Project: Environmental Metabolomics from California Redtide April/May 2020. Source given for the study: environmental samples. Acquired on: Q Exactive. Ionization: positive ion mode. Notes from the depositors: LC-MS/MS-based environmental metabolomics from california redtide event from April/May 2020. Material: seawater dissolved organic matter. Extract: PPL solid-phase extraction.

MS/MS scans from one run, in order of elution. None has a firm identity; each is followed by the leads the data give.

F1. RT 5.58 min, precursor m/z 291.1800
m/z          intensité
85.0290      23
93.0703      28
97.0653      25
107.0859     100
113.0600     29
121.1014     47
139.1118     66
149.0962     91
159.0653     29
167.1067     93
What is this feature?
Likely formula C14H26O6 ([M+H]+, ion C14H27O6+). (p = 0.88).
Fragment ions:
- 85.0290 C4H5O2+
- 93.0703 C7H9+
- 97.0653 C6H9O+
- 107.0859 C8H11+
- 113.0600 C6H9O2+
- 121.1014 C9H13+
- 139.1118 C9H15O+
- 149.0962 C10H13O+
- 159.0653 C7H11O4+

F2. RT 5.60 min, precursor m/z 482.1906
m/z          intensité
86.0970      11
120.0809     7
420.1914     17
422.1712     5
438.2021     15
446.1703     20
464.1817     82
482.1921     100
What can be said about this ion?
Likely formula C25H27N3O7 ([M+H]+, ion C25H28N3O7+). Likely class: Tetrapyrroles and derivatives. (p = 0.72).
Fragment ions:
- 86.0970 C5H12N+
- 120.0809 C8H10N+
- 420.1914 C24H26N3O4+
- 422.1712 C23H24N3O5+
- 438.2021 C24H28N3O5+
- 446.1703 C25H24N3O5+
- 464.1817 C25H26N3O6+
- 482.1921 C25H28N3O7+ precursor

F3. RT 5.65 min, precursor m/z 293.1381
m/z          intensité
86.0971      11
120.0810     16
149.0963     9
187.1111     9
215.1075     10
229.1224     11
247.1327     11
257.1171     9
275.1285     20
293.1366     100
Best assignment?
Neutral losses: H2O to 275.1285, 2 H2O to 257.1171, CH2O2 to 247.1327, CH2O2 + H2O to 229.1224. By mass alone: 149.0963 C10H13O+, 120.0810 C8H10N+, 86.0971 C5H12N+.

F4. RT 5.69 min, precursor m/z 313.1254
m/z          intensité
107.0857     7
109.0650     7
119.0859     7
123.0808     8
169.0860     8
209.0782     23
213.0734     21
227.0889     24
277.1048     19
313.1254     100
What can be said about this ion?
Neutral losses: 2 H2O to 277.1048. By mass alone: 123.0808 C8H11O+, 119.0859 C9H11+, 109.0650 C7H9O+, 107.0857 C8H11+.

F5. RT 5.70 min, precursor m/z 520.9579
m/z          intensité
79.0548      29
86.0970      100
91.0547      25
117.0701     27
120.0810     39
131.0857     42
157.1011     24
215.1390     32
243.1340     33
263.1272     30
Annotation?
By mass alone: 157.1011 C12H13+, 131.0857 C10H11+, 120.0810 C8H10N+, 117.0701 C9H9+, 91.0547 C7H7+, 86.0970 C5H12N+, 79.0548 C6H7+.

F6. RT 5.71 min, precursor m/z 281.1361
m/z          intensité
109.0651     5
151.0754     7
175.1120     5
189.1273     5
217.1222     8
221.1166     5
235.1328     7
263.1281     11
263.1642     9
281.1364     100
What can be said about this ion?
Ion formula C13H22NaO5+; adduct and structure open. Another ion of the same compound would help confirm this. (p = 0.91).
Fragment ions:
- 109.0651 C7H9O+
- 151.0754 C9H11O2+
- 175.1120 C12H15O+
- 189.1273 C13H17O+
- 221.1166 C13H17O3+
- 281.1364 C13H22NaO5+ precursor

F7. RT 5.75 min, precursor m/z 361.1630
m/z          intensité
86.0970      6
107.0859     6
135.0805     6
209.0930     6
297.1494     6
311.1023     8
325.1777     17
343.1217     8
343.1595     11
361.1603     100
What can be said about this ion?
By mass alone: 135.0805 C9H11O+, 107.0859 C8H11+, 86.0970 C5H12N+.

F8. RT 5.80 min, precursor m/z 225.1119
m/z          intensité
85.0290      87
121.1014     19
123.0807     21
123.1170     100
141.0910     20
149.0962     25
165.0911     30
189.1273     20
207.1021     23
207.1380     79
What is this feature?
Likely formula C12H16O4 ([M+H]+, ion C12H17O4+). (p = 0.84).
Fragment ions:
- 85.0290 C4H5O2+
- 121.1014 C9H13+
- 123.0807 C8H11O+
- 123.1170 C9H15+
- 141.0910 C8H13O2+
- 149.0962 C10H13O+
- 165.0911 C10H13O2+
- 207.1021 C12H15O3+

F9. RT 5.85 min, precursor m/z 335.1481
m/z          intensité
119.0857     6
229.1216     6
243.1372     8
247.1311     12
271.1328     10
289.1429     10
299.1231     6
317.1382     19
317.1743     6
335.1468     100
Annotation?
Neutral losses: H2O to 317.1382, CH2O2 to 289.1429, CH2O2 + H2O to 271.1328. By mass alone: 119.0857 C9H11+.

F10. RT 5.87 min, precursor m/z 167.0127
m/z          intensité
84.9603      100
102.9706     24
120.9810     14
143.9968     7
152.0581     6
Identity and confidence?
Reads as inorganic or metal-containing ion. (p = 0.80)

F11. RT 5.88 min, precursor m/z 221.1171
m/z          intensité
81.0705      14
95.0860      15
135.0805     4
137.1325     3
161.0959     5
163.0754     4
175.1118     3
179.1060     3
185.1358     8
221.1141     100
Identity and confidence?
Neutral losses: C2H2O to 179.1060, CH2O2 to 175.1118, C2H4O2 to 161.0959. By mass alone: 135.0805 C9H11O+, 95.0860 C7H11+, 81.0705 C6H9+.

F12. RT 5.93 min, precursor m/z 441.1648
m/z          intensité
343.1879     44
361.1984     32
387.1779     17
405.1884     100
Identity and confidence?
Likely formula C20H31ClO7 ([M+Na]+, ion C20H31ClNaO7+). (p = 0.86).
Fragment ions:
- 343.1879 C19H28NaO4+
- 361.1984 C19H30NaO5+
- 405.1884 C20H30NaO7+

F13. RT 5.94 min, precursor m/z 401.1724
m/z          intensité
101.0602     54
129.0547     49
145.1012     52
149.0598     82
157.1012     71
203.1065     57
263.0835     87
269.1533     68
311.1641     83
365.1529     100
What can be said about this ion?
Neutral losses: 2 H2O to 365.1529. By mass alone: 157.1012 C12H13+, 145.1012 C11H13+, 129.0547 C6H9O3+, 101.0602 C5H9O2+.

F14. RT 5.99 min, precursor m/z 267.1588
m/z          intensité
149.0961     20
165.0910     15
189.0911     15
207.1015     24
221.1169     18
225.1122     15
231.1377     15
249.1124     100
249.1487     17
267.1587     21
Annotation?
Ion formula C15H23O4+; adduct and structure open. (p = 1.00).
Fragment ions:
- 149.0961 C10H13O+
- 165.0910 C10H13O2+
- 189.0911 C12H13O2+
- 207.1015 C12H15O3+
- 221.1169 C13H17O3+
- 225.1122 C12H17O4+
- 231.1377 C15H19O2+
- 249.1487 C15H21O3+
- 267.1587 C15H23O4+ precursor

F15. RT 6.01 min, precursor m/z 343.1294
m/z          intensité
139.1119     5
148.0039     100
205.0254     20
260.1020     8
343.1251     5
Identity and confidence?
Likely formula C13H24N2O5S ([M+Na]+, ion C13H24N2NaO5S+). Likely class: Carboxylic acids and derivatives. (p = 0.84).
Ranked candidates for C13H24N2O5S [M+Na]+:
- CCCCCCC=CC(=O)NCC(=O)NCCS(=O)(=O)O (in silico): 0.15
- something else: 0.85
Fragment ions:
- 139.1119 C9H15O+
- 205.0254 C4H10N2NaO4S+

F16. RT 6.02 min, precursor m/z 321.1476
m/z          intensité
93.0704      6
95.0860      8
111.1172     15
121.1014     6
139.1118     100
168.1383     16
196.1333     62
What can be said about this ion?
Best ion formula, uncertain: C13H25N2O5S+. (p = 0.70).
Ranked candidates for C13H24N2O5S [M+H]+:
- CCCCCCC=CC(=O)NCC(=O)NCCS(=O)(=O)O (in silico): 0.14
- something else: 0.86
Fragment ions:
- 93.0704 C7H9+
- 95.0860 C7H11+
- 111.1172 C8H15+
- 121.1014 C9H13+
- 139.1118 C9H15O+
- 168.1383 C10H18NO+
- 196.1333 C11H18NO2+

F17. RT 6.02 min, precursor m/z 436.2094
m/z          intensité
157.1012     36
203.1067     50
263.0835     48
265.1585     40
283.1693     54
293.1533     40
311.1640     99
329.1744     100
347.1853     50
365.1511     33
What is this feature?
Reads as calcium adduct ion (CaC17H36N2O8+). (p = 0.63)

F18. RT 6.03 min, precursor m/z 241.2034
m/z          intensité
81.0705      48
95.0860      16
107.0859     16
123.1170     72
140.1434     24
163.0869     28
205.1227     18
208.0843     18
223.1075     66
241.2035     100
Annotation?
By mass alone: 140.1434 C9H18N+.

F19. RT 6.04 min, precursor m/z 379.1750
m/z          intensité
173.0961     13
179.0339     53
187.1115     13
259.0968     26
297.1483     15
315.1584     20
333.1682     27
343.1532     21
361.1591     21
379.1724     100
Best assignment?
No annotation.

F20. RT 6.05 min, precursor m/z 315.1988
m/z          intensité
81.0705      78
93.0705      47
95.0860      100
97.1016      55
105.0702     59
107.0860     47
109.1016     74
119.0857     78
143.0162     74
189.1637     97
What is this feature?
Formula candidates: C17H31O3S+ (100% of fragment height). Assuming C17H31O3S+: fragments: 189.1637 C14H21+, 143.0162 C6H7O2S+, 119.0857 C9H11+, 109.1016 C8H13+, 107.0860 C8H11+, 105.0702 C8H9+, 97.1016 C7H13+, 95.0860 C7H11+, 93.0705 C7H9+, 81.0705 C6H9+.

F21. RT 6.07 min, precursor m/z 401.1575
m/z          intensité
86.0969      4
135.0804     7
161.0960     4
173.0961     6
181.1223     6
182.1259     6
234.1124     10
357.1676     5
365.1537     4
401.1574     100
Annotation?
Neutral losses: CO2 to 357.1676. By mass alone: 135.0804 C9H11O+, 86.0969 C5H12N+.

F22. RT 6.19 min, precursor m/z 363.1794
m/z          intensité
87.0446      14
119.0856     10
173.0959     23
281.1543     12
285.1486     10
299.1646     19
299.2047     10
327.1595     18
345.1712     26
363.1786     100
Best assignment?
Likely formula C20H26O6 ([M+H]+, ion C20H27O6+). (p = 0.84).
Fragment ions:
- 87.0446 C4H7O2+
- 119.0856 C9H11+
- 173.0959 C12H13O+
- 281.1543 C19H21O2+
- 285.1486 C18H21O3+
- 299.1646 C19H23O3+
- 327.1595 C20H23O4+
- 345.1712 C20H25O5+
- 363.1786 C20H27O6+ precursor

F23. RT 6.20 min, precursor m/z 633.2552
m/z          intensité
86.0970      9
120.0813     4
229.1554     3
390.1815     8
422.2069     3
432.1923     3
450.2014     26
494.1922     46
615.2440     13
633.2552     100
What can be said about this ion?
Best ion formula, uncertain: C33H37N4O9+. (p = 0.79).
Fragment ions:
- 86.0970 C5H12N+
- 120.0813 C8H10N+
- 229.1554 C11H21N2O3+
- 390.1815 C23H24N3O3+
- 422.2069 C24H28N3O4+
- 432.1923 C25H26N3O4+
- 450.2014 C25H28N3O5+
- 494.1922 C26H28N3O7+
- 615.2440 C33H35N4O8+
- 633.2552 C33H37N4O9+ precursor

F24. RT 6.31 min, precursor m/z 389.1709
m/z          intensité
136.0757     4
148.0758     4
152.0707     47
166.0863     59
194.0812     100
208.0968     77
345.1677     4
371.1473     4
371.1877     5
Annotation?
Likely formula C20H24N2O6 ([M+H]+, ion C20H25N2O6+). (p = 0.85).
Ranked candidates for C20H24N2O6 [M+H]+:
- COC(=O)CCc1c(Cc2[nH]c(C=O)c(C)c2CCC(=O)O)[nH]c(C=O)c1C: 0.45
- something else: 0.55
Fragment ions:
- 136.0757 C8H10NO+
- 148.0758 C9H10NO+
- 152.0707 C8H10NO2+
- 166.0863 C9H12NO2+
- 194.0812 C10H12NO3+
- 208.0968 C11H14NO3+

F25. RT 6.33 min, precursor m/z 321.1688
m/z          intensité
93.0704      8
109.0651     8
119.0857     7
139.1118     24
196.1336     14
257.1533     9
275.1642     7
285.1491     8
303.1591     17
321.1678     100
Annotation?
Neutral losses: H2O to 303.1591, 2 H2O to 285.1491, CH2O2 to 275.1642, CH2O2 + H2O to 257.1533. By mass alone: 139.1118 C9H15O+, 119.0857 C9H11+, 109.0651 C7H9O+, 93.0704 C7H9+.

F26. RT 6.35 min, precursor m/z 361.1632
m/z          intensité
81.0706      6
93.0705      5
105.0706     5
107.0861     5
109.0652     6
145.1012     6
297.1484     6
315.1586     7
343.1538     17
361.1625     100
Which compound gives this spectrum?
Formula candidates: C20H25O6+ (100% of fragment height). If right, neutral C20H24O6, [M+H]+. Assuming C20H25O6+: fragment formulas: 343.1538 C20H23O5+, 315.1586 C19H23O4+, 297.1484 C19H21O3+, 145.1012 C11H13+, 109.0652 C7H9O+, 107.0861 C8H11+, 105.0706 C8H9+, 93.0705 C7H9+, 81.0706 C6H9+. Neutral losses: H2O to 343.1538, CH2O2 to 315.1586, CH2O2 + H2O to 297.1484.

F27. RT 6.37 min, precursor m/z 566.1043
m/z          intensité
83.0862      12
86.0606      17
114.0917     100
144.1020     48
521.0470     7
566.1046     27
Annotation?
By mass alone: 144.1020 C7H14NO2+, 114.0917 C6H12NO+, 86.0606 C4H8NO+, 83.0862 C6H11+.

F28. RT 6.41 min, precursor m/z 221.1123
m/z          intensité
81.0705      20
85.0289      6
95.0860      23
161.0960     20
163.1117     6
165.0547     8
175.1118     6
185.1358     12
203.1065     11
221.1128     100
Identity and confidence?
Neutral losses: HCl to 185.1358. By mass alone: 95.0860 C7H11+, 85.0289 C4H5O2+, 81.0705 C6H9+.

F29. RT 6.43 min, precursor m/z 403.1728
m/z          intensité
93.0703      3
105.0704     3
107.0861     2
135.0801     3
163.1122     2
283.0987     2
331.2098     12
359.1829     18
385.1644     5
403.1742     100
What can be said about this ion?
Likely formula C20H28O7 ([M+Na]+, ion C20H28NaO7+). (p = 0.80).
Fragment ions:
- 93.0703 C7H9+
- 105.0704 C8H9+
- 107.0861 C8H11+
- 135.0801 C9H11O+
- 163.1122 C11H15O+
- 359.1829 C19H28NaO5+
- 385.1644 C20H26NaO6+
- 403.1742 C20H28NaO7+ precursor

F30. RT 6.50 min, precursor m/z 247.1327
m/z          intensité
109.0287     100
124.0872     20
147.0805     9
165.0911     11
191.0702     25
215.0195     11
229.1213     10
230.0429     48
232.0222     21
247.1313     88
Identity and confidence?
Neutral losses: C4H8 to 191.0702. By mass alone: 124.0872 C6H10N3+, 109.0287 C6H5O2+.

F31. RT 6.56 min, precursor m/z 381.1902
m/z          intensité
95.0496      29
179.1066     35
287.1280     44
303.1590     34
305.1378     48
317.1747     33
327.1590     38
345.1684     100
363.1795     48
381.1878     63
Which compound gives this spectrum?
Neutral losses: H2O to 363.1795, 3 H2O to 327.1590, CH2O2 + H2O to 317.1747. By mass alone: 95.0496 C6H7O+.

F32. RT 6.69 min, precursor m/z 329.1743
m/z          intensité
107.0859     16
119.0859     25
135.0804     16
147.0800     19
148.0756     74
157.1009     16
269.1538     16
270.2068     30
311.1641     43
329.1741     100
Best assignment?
Ion formula C20H25O4+; adduct and structure open. (p = 1.00).
Fragment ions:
- 107.0859 C8H11+
- 119.0859 C9H11+
- 135.0804 C9H11O+
- 147.0800 C10H11O+
- 157.1009 C12H13+
- 269.1538 C18H21O2+
- 311.1641 C20H23O3+
- 329.1741 C20H25O4+ precursor

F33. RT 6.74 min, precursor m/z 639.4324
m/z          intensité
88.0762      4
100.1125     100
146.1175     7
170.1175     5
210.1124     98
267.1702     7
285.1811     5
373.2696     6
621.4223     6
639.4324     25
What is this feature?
Likely formula C33H58N4O8 ([M+H]+, ion C33H59N4O8+). (p = 0.84).
Ranked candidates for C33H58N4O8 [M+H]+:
- Sporidesmolide-I, CC(C)CC1N=C(O)C(C(C)C)N=C(O)C(C(C)C)OC(=O)C(CC(C)C)N(C)C(=O)C(C(C)C)N=C(O)C(C(C)C)OC1=O: 0.09
- CC(C)CC1NC(=O)C(C(C)C)NC(=O)CC(C)COC(=O)C(CC(C)C)N(C)C(=O)C(C(C)C)NC(=O)C(C(C)C)OC1=O: 0.07
- something else: 0.84
Fragment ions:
- 88.0762 C4H10NO+
- 100.1125 C6H14N+
- 146.1175 C7H16NO2+
- 170.1175 C9H16NO2+
- 210.1124 C11H16NO3+
- 267.1702 C14H23N2O3+
- 285.1811 C14H25N2O4+
- 373.2696 C19H37N2O5+
- 621.4223 C33H57N4O7+
- 639.4324 C33H59N4O8+ precursor

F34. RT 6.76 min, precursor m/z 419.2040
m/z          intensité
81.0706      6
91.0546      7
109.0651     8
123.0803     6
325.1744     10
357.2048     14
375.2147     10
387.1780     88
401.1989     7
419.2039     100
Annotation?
Likely formula C21H32O7 ([M+Na]+, ion C21H32NaO7+). (p = 0.81).
Fragment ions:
- 81.0706 C6H9+
- 91.0546 C7H7+
- 109.0651 C7H9O+
- 123.0803 C8H11O+
- 357.2048 C20H30NaO4+
- 375.2147 C20H32NaO5+
- 387.1780 C20H28NaO6+
- 419.2039 C21H32NaO7+ precursor
